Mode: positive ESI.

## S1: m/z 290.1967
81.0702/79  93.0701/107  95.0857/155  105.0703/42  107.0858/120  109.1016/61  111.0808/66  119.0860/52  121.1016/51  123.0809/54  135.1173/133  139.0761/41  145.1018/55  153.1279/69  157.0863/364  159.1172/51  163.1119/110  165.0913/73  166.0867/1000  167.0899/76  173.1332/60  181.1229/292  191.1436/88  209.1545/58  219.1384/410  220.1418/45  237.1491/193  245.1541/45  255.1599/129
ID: Ion C14H28NO5+, likely [M+NH4]+ of C14H24O5; structure open. (p = 0.94). Eluted at 206 s.
Peaks: 81.0702 = C6H9+ | 93.0701 = C7H9+ | 95.0857 = C7H11+ | 105.0703 = C8H9+ | 107.0858 = C8H11+ | 109.1016 = C8H13+ | 111.0808 = C7H11O+ | 119.0860 = C9H11+ | 121.1016 = C9H13+ | 123.0809 = C8H11O+ | 135.1173 = C10H15+ | 139.0761 = C8H11O2+ | 145.1018 = C11H13+ | 153.1279 = C10H17O+ | 157.0863 = C8H13O3+ | 159.1172 = C12H15+ | 163.1119 = C11H15O+ | 173.1332 = C13H17+ | 181.1229 = C11H17O2+ | 191.1436 = C13H19O+ | 209.1545 = C13H21O2+ | 219.1384 = C14H19O2+ | 237.1491 = C14H21O3+ | 255.1599 = C14H23O4+

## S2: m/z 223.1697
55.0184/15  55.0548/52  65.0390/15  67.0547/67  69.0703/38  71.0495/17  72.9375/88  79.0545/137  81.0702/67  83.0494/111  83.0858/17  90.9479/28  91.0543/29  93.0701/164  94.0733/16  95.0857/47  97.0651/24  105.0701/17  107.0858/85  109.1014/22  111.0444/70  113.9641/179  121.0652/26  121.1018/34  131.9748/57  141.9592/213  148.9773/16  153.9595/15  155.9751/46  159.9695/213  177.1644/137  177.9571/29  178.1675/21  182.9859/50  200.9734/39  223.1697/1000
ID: Ion formula probably C14H23O2+. This scan alone may not settle the call. (p = 0.73). Eluted at 207 s.
Peaks: 55.0184 = C3H3O+ | 55.0548 = C4H7+ | 65.0390 = C5H5+ | 67.0547 = C5H7+ | 69.0703 = C5H9+ | 71.0495 = C4H7O+ | 79.0545 = C6H7+ | 81.0702 = C6H9+ | 83.0494 = C5H7O+ | 83.0858 = C6H11+ | 91.0543 = C7H7+ | 93.0701 = C7H9+ | 95.0857 = C7H11+ | 97.0651 = C6H9O+ | 105.0701 = C8H9+ | 107.0858 = C8H11+ | 109.1014 = C8H13+ | 111.0444 = C6H7O2+ | 121.0652 = C8H9O+ | 121.1018 = C9H13+ | 177.1644 = C13H21+ | 223.1697 = C14H23O2+ (precursor)
Ranked candidates for C14H22O2 [M+H]+: 5-methyl-1-(3-methylcyclohex-3-en-1-yl)hexane-1,3-dione, CC1=CCCC(C(=O)CC(=O)CC(C)C)C1: 0.07 | CC(C)CC(=O)CC(C)C1C=CC(=O)CC1 (in silico): 0.03 | other: 0.90

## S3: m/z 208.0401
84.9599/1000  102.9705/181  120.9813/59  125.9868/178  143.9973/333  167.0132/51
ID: Reads as calcium adduct ion (CaC7H10N3O2+). (p = 0.80). Eluted at 207 s.

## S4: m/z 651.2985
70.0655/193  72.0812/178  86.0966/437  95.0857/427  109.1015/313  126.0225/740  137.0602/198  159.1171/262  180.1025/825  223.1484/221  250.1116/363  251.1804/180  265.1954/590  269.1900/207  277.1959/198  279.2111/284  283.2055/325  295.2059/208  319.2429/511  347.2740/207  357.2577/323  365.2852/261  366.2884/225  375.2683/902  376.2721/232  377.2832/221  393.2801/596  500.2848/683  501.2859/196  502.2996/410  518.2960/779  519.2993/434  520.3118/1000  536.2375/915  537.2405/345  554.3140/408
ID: Fragments with one fitting formula: 159.1171 C12H15+, 109.1015 C8H13+, 95.0857 C7H11+, 86.0966 C5H12N+, 72.0812 C4H10N+, 70.0655 C4H8N+. Eluted at 208 s.

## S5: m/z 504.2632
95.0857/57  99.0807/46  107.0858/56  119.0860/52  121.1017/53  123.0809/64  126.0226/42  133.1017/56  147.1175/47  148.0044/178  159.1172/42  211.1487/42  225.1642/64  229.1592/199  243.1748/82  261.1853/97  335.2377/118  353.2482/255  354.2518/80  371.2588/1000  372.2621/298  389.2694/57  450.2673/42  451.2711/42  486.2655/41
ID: The ion is C24H42NO8S+. Eluted at 208 s.

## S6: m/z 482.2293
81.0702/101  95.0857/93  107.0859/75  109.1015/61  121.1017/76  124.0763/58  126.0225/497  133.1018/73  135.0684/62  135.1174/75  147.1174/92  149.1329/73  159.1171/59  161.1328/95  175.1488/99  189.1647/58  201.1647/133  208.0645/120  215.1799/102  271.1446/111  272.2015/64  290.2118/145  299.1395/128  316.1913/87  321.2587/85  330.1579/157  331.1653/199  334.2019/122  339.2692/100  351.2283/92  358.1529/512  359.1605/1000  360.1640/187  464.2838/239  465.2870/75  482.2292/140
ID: Fragments with one fitting formula: 161.1328 C12H17+, 159.1171 C12H15+, 149.1329 C11H17+, 147.1174 C11H15+, 135.1174 C10H15+, 133.1018 C10H13+, 124.0763 C7H10NO+, 121.1017 C9H13+, 109.1015 C8H13+, 107.0859 C8H11+, 95.0857 C7H11+, 81.0702 C6H9+. Eluted at 208 s.

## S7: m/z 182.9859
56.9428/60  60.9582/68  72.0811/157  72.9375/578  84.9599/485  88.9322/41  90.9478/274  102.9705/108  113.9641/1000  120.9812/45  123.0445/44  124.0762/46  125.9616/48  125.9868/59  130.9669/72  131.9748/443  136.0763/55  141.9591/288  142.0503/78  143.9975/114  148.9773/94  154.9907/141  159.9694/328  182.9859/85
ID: Reads as inorganic or metal-containing ion. (p = 0.80). Eluted at 209 s.

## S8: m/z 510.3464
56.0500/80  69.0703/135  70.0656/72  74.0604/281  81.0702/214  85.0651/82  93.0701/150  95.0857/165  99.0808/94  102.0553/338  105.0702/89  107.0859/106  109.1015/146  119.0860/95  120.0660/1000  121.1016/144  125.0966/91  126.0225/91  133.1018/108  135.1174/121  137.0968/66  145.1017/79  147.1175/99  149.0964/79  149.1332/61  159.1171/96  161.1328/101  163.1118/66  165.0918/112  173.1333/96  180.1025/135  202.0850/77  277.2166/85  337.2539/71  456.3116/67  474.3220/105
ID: Ion C28H48NO7+, likely [M+H]+ of C28H47NO7; structure open. Likely class: Steroids and steroid derivatives. (p = 0.83). Eluted at 210 s.
Peaks: 56.0500 = C3H6N+ | 69.0703 = C5H9+ | 70.0656 = C4H8N+ | 74.0604 = C3H8NO+ | 81.0702 = C6H9+ | 85.0651 = C5H9O+ | 93.0701 = C7H9+ | 95.0857 = C7H11+ | 99.0808 = C6H11O+ | 102.0553 = C4H8NO2+ | 105.0702 = C8H9+ | 107.0859 = C8H11+ | 109.1015 = C8H13+ | 119.0860 = C9H11+ | 120.0660 = C4H10NO3+ | 121.1016 = C9H13+ | 125.0966 = C8H13O+ | 133.1018 = C10H13+ | 135.1174 = C10H15+ | 137.0968 = C9H13O+ | 145.1017 = C11H13+ | 147.1175 = C11H15+ | 149.0964 = C10H13O+ | 149.1332 = C11H17+ | 159.1171 = C12H15+ | 161.1328 = C12H17+ | 163.1118 = C11H15O+ | 165.0918 = C10H13O2+ | 173.1333 = C13H17+ | 180.1025 = C10H14NO2+ | 277.2166 = C18H29O2+ | 456.3116 = C28H42NO4+ | 474.3220 = C28H44NO5+
Ranked candidates for C28H47NO7 [M+H]+: Thr-bMCA, CC(O)C(NC(=O)CCC(C)C1CCC2C3C(O)C(O)C4CC(O)CCC4(C)C3CCC12C)C(=O)O (in silico): 0.08 | Thr-CA, CC(O)C(NC(=O)CCC(C)C1CCC2C3C(O)CC4CC(O)CCC4(C)C3CC(O)C12C)C(=O)O: 0.05 | other: 0.87

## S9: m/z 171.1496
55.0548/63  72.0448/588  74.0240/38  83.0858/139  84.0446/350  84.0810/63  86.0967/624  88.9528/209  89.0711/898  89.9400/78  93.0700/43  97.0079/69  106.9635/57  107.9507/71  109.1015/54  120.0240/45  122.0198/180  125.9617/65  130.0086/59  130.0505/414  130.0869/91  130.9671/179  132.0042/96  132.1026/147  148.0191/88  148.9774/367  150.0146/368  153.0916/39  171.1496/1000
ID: Ion C9H19N2O+, likely [M+H]+ of C9H18N2O; structure open. This scan alone may not settle the call. (p = 0.90). Eluted at 210 s.
Peaks: 55.0548 = C4H7+ | 72.0448 = C3H6NO+ | 83.0858 = C6H11+ | 84.0446 = C4H6NO+ | 84.0810 = C5H10N+ | 86.0967 = C5H12N+ | 89.0711 = C3H9N2O+ | 93.0700 = C7H9+ | 109.1015 = C8H13+ | 171.1496 = C9H19N2O+ (precursor)

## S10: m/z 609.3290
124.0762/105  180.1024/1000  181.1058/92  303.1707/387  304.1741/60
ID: Ion formula probably C33H45N4O7+. (p = 0.87). Eluted at 211 s.
Peaks: 124.0762 = C7H10NO+ | 180.1024 = C10H14NO2+ | 303.1707 = C17H23N2O3+

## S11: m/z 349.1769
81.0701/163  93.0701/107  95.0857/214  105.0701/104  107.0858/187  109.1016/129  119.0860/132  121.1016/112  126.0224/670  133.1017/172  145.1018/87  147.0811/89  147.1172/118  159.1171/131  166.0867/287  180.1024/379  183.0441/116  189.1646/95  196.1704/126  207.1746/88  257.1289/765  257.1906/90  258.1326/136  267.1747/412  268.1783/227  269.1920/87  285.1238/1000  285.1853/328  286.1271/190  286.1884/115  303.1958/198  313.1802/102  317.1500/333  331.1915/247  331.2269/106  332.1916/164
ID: Ion C18H25N2O5+, likely [M+H]+ of C18H24N2O5; structure open. (p = 0.86). Eluted at 212 s.
Peaks: 81.0701 = C6H9+ | 93.0701 = C7H9+ | 95.0857 = C7H11+ | 105.0701 = C8H9+ | 107.0858 = C8H11+ | 109.1016 = C8H13+ | 119.0860 = C9H11+ | 121.1016 = C9H13+ | 133.1017 = C10H13+ | 145.1018 = C11H13+ | 147.0811 = C10H11O+ | 147.1172 = C11H15+ | 159.1171 = C12H15+ | 166.0867 = C9H12NO2+ | 180.1024 = C10H14NO2+ | 183.0441 = C12H7O2+ | 189.1646 = C14H21+ | 196.1704 = C12H22NO+ | 207.1746 = C14H23O+ | 257.1289 = C15H17N2O2+ | 285.1238 = C16H17N2O3+ | 317.1500 = C17H21N2O4+

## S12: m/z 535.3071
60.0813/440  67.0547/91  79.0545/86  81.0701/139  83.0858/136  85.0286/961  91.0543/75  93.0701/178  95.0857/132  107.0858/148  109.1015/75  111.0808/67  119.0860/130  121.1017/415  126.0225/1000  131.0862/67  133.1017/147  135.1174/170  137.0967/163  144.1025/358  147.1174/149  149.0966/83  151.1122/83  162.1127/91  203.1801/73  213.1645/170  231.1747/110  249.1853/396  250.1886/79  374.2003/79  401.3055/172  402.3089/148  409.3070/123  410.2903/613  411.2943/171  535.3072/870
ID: Ion C25H47N2O8S+, likely [M+H]+ of C25H46N2O8S; structure open. (p = 0.83). Eluted at 212 s.
Peaks: 60.0813 = C3H10N+ | 67.0547 = C5H7+ | 79.0545 = C6H7+ | 81.0701 = C6H9+ | 83.0858 = C6H11+ | 85.0286 = C4H5O2+ | 91.0543 = C7H7+ | 93.0701 = C7H9+ | 95.0857 = C7H11+ | 107.0858 = C8H11+ | 109.1015 = C8H13+ | 111.0808 = C7H11O+ | 119.0860 = C9H11+ | 121.1017 = C9H13+ | 126.0225 = C2H8NO3S+ | 131.0862 = C10H11+ | 133.1017 = C10H13+ | 135.1174 = C10H15+ | 137.0967 = C9H13O+ | 144.1025 = C7H14NO2+ | 147.1174 = C11H15+ | 149.0966 = C10H13O+ | 151.1122 = C10H15O+ | 162.1127 = C7H16NO3+ | 203.1801 = C15H23+ | 213.1645 = C16H21+ | 231.1747 = C16H23O+ | 249.1853 = C16H25O2+ | 374.2003 = C18H32NO5S+ | 409.3070 = C23H41N2O4+ | 410.2903 = C23H40NO5+ | 535.3072 = C25H47N2O8S+ (precursor)
Ranked candidates for C25H46N2O8S [M+H]+: C[N+](C)(C)CC(CC(=O)[O-])OC(=O)CCCCCCCC=CCCCCCC(=O)NCCS(=O)(=O)O (in silico): 0.18 | other: 0.82

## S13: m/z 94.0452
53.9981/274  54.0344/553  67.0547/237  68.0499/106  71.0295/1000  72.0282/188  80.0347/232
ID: Not annotated. Eluted at 213 s.

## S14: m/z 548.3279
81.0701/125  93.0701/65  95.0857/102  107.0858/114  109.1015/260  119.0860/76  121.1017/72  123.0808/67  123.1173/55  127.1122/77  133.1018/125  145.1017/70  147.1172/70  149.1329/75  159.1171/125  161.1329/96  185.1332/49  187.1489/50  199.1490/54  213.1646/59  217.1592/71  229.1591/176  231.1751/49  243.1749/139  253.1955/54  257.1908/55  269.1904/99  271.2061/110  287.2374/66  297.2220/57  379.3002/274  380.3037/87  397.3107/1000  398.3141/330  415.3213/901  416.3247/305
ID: Ion formula probably C27H50NO8S+. Eluted at 214 s.

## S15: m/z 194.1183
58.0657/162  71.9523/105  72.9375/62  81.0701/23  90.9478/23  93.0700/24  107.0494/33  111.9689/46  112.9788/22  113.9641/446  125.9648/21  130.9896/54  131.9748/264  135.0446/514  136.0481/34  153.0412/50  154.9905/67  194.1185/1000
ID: [M]+ of C11H16NO2; best candidate, uncertain: (4-carboxyphenyl)methyl-trimethylazanium, C[N+](C)(C)Cc1ccc(C(=O)O)cc1. Eluted at 215 s.

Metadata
Sample origin: Mus musculus
Instrument: Q-Exactive
Study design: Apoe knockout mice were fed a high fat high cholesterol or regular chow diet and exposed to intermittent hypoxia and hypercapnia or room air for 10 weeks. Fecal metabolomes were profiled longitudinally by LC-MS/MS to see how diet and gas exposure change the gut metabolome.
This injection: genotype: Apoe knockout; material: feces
Dataset: ApoEKO IHC mousegut
MassIVE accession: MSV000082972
